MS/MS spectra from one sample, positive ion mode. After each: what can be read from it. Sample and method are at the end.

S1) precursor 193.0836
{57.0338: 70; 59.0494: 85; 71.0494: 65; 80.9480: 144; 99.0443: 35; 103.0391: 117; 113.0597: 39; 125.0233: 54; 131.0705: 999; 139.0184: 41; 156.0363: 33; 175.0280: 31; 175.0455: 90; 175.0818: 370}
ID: Fragments with one fitting formula: 131.0705 C6H11O3+, 103.0391 C4H7O3+, 71.0494 C4H7O+, 59.0494 C3H7O+, 57.0338 C3H5O+. Formula: undetermined. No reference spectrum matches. Retention time: 2.7 min.

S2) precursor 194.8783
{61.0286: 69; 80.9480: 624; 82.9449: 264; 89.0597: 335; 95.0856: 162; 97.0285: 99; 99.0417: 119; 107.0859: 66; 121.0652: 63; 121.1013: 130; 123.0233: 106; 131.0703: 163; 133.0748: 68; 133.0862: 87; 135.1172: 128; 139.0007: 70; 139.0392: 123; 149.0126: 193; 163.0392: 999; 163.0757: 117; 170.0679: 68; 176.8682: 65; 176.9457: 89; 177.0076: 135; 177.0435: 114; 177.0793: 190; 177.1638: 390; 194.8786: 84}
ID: Formula: undetermined. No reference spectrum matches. Retention time: 2.8 min.

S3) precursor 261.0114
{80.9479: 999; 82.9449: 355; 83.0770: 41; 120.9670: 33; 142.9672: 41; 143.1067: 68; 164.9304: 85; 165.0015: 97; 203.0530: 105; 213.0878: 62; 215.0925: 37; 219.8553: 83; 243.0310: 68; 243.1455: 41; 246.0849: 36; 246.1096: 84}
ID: Mass differences fit C6H12O6 to 80.9479. Formula: undetermined. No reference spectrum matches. Retention time: 2.8 min.

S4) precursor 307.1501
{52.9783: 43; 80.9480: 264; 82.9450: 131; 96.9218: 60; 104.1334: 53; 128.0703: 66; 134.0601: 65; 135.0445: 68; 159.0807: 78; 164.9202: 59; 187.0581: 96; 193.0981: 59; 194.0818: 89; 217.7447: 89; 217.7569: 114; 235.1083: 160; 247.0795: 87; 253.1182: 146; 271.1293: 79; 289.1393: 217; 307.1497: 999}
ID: Mass differences fit H2O to 289.1393, 2 H2O to 271.1293, 3 H2O to 253.1182. Fragments with one fitting formula: 128.0703 C6H10NO2+. Formula: undetermined. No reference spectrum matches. Retention time: 3.2 min.

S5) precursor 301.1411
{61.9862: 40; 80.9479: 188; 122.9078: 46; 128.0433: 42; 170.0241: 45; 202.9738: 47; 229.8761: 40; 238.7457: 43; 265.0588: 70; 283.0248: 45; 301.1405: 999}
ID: Ion formula probably C16H22NaO4+. Retention time: 3.8 min.

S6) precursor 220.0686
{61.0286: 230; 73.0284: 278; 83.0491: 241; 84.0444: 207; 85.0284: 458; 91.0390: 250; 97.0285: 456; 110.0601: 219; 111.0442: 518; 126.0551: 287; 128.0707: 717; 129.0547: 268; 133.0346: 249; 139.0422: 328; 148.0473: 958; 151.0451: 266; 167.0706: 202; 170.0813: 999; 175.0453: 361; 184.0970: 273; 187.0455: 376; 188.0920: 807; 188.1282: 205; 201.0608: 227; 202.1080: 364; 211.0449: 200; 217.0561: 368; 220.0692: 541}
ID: Fragments with one fitting formula: 129.0547 C6H9O3+, 128.0707 C6H10NO2+, 126.0551 C6H8NO2+, 111.0442 C6H7O2+, 110.0601 C6H8NO+, 97.0285 C5H5O2+, 91.0390 C3H7O3+, 85.0284 C4H5O2+, 84.0444 C4H6NO+, 83.0491 C5H7O+, 73.0284 C3H5O2+, 61.0286 C2H5O2+. Formula: undetermined. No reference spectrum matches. Retention time: 4.2 min.

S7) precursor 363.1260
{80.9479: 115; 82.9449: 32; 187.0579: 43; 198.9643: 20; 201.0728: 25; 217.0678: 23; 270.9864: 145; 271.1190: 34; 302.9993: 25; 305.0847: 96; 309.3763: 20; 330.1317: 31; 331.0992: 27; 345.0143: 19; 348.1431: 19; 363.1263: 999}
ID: Ion C13H24NaO10+, likely [M+Na]+ of C13H24O10; structure open. Retention time: 4.3 min.

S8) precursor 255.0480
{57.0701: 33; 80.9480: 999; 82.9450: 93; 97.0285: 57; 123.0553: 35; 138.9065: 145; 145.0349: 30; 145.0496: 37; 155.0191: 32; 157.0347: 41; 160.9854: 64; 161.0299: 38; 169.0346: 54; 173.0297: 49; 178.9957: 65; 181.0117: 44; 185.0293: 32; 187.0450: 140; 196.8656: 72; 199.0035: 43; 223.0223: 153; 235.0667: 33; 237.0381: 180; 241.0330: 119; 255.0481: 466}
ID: Mass differences fit H2O to 237.0381, CH4O to 223.0223. Fragments with one fitting formula: 97.0285 C5H5O2+. Formula: undetermined. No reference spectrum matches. Retention time: 4.7 min.

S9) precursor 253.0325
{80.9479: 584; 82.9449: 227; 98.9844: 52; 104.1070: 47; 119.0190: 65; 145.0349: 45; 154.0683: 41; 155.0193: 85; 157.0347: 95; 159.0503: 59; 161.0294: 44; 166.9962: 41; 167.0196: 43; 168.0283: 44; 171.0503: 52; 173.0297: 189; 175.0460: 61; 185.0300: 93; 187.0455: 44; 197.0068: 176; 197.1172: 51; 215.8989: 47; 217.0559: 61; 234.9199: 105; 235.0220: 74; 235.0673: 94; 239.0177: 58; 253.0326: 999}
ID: Mass differences fit H2O to 235.0220, HCl to 217.0559. Formula: undetermined. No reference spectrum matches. Retention time: 5.9 min.

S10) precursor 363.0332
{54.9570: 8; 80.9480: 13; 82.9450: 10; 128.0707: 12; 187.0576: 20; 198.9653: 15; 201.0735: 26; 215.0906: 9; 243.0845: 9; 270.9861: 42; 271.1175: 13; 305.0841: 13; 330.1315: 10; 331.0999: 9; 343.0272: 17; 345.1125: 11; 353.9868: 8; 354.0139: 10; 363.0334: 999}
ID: Mass differences fit HF to 343.0272. Fragments with one fitting formula: 128.0707 C6H10NO2+. Formula: undetermined. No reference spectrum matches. Retention time: 6.3 min.

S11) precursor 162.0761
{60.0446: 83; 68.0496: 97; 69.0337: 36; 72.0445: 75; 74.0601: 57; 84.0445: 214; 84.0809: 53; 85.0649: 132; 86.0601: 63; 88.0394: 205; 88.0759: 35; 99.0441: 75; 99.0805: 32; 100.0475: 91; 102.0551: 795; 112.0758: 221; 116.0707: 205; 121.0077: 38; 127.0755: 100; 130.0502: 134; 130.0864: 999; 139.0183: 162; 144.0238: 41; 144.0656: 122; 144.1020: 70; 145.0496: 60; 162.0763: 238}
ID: Ion C6H12NO4+, likely [M+H]+ of C6H11NO4; structure open. (p = 0.94). Retention time: 6.4 min.
Peak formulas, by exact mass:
60.0446 C2H6NO+
68.0496 C4H6N+ loss of C2H6O4
72.0445 C3H6NO+ loss of C3H6O3
74.0601 C3H8NO+ loss of C3H4O3
84.0445 C4H6NO+ loss of C2H6O3
84.0809 C5H10N+ loss of CH2O4
85.0649 C5H9O+ loss of CH3NO3
86.0601 C4H8NO+ loss of C2H4O3
88.0394 C3H6NO2+ loss of C3H6O2
99.0441 C5H7O2+ loss of CH5NO2
102.0551 C4H8NO2+ loss of C2H4O2
116.0707 C5H10NO2+ loss of CH2O2
130.0502 C5H8NO3+ loss of CH4O
144.0656 C6H10NO3+ loss of H2O
145.0496 C6H9O4+ loss of NH3
162.0763 C6H12NO4+ (precursor)

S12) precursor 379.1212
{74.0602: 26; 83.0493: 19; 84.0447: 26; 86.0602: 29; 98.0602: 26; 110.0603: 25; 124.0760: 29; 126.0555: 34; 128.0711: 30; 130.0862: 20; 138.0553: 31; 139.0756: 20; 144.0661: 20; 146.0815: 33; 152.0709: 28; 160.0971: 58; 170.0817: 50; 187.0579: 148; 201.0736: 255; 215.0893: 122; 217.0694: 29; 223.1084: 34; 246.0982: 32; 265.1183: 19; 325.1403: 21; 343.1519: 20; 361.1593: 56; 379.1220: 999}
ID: Mass differences fit C6H10O5 to 217.0694. Fragments with one fitting formula: 170.0817 C8H12NO3+, 160.0971 C7H14NO3+, 152.0709 C8H10NO2+, 146.0815 C6H12NO3+, 144.0661 C6H10NO3+, 139.0756 C8H11O2+, 138.0553 C7H8NO2+, 130.0862 C6H12NO2+, 128.0711 C6H10NO2+, 126.0555 C6H8NO2+, 124.0760 C7H10NO+, 110.0603 C6H8NO+, 98.0602 C5H8NO+, 86.0602 C4H8NO+, 84.0447 C4H6NO+, 83.0493 C5H7O+, 74.0602 C3H8NO+. Formula: undetermined. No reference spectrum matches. Retention time: 6.6 min.

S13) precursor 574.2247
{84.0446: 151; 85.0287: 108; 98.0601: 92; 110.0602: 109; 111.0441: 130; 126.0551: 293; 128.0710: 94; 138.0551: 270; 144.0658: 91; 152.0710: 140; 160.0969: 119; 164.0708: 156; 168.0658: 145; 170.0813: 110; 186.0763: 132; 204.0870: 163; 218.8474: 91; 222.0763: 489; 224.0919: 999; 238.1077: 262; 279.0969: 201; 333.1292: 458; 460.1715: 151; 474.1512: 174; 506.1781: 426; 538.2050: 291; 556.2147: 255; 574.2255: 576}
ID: Mass differences fit H2O to 556.2147, 2 H2O to 538.2050. Fragments with one fitting formula: 170.0813 C8H12NO3+, 168.0658 C8H10NO3+, 160.0969 C7H14NO3+, 152.0710 C8H10NO2+, 144.0658 C6H10NO3+, 138.0551 C7H8NO2+, 128.0710 C6H10NO2+, 126.0551 C6H8NO2+, 111.0441 C6H7O2+, 110.0602 C6H8NO+, 98.0601 C5H8NO+, 85.0287 C4H5O2+, 84.0446 C4H6NO+. Tentative formulas, best first: C24H36N3O13+, score 0.47. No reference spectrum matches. Retention time: 6.8 min.

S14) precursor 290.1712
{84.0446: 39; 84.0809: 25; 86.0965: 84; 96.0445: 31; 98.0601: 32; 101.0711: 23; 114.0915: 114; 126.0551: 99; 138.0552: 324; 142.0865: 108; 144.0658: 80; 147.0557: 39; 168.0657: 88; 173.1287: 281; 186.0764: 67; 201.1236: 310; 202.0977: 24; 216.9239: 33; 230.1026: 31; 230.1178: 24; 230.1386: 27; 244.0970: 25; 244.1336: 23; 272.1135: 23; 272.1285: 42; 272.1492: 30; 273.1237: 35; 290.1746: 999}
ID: Fragments with one fitting formula: 173.1287 C8H17N2O2+, 168.0657 C8H10NO3+, 144.0658 C6H10NO3+, 142.0865 C7H12NO2+, 138.0552 C7H8NO2+, 126.0551 C6H8NO2+, 114.0915 C6H12NO+, 101.0711 C4H9N2O+, 98.0601 C5H8NO+, 96.0445 C5H6NO+, 86.0965 C5H12N+, 84.0809 C5H10N+, 84.0446 C4H6NO+. Formula: undetermined. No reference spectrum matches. Retention time: 7.2 min.

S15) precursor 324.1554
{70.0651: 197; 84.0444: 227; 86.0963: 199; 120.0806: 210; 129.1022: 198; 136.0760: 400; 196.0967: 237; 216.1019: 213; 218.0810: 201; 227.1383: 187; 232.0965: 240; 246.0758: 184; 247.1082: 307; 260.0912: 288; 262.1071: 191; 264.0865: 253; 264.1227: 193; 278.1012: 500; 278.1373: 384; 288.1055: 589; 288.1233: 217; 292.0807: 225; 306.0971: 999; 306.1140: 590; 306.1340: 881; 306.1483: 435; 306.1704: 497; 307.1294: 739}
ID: Ion formula probably C15H22N3O5+. Another ion of the same compound would help confirm this. Retention time: 7.4 min.

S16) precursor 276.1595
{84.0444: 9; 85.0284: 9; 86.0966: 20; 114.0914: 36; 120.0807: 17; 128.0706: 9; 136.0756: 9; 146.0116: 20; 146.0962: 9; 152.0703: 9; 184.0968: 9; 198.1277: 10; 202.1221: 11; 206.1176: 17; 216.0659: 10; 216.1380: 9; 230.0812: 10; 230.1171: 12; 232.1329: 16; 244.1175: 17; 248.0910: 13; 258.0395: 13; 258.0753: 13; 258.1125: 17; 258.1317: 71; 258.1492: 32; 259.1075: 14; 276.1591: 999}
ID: The ion is C16H22NO3+. A better scan would help confirm this. (p = 0.97). Retention time: 7.5 min.
Peak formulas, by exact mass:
84.0444 C4H6NO+
85.0284 C4H5O2+
86.0966 C5H12N+
114.0914 C6H12NO+
120.0807 C8H10N+
128.0706 C6H10NO2+
136.0756 C8H10NO+
146.0962 C10H12N+
152.0703 C8H10NO2+
184.0968 C9H14NO3+ loss of C7H8
198.1277 C14H16N+ loss of C2H6O3
202.1221 C13H16NO+ loss of C3H6O2
206.1176 C12H16NO2+ loss of C4H6O
216.1380 C14H18NO+ loss of C2H4O2
230.1171 C14H16NO2+ loss of C2H6O
232.1329 C14H18NO2+ loss of C2H4O
258.1492 C16H20NO2+ loss of H2O
276.1591 C16H22NO3+ (precursor)

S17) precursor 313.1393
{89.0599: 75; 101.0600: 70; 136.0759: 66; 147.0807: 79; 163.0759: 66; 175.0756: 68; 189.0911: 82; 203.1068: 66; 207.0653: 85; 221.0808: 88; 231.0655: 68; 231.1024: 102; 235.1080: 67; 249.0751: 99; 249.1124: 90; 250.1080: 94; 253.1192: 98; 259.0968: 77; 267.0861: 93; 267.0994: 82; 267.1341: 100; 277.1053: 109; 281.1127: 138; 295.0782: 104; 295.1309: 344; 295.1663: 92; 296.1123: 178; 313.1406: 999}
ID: Mass differences fit NH3 to 296.1123, CH4O to 281.1127, CH2O2 to 267.1341, C2H4O2 to 253.1192. Fragments with one fitting formula: 136.0759 C8H10NO+, 101.0600 C5H9O2+, 89.0599 C4H9O2+. Formula: undetermined. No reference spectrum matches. Retention time: 7.5 min.

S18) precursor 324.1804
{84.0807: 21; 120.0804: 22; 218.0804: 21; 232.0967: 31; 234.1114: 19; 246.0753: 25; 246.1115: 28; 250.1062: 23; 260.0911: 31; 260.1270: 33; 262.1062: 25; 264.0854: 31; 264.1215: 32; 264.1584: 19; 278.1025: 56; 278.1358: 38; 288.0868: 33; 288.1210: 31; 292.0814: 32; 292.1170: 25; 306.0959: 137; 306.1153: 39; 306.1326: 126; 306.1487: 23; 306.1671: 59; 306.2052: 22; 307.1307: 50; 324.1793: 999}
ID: Mass differences fit C2H4O2 to 264.1584. Fragments with one fitting formula: 120.0804 C8H10N+, 84.0807 C5H10N+. Formula: undetermined. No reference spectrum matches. Retention time: 7.7 min.

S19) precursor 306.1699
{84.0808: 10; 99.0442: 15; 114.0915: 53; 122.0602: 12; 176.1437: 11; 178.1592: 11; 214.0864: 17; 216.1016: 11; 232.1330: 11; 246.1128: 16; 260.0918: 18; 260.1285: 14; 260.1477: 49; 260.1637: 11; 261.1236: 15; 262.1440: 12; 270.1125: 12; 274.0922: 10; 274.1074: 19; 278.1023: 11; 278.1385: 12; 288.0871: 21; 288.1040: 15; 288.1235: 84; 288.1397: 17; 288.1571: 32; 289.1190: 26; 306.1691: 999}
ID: Ion formula probably C17H24NO4+. Retention time: 7.7 min.

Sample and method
Source given for the study: environmental samples
Material: algae extract 15% in marine DOM
Method: laboratory 24
Extract: PPL solid-phase extraction
Title: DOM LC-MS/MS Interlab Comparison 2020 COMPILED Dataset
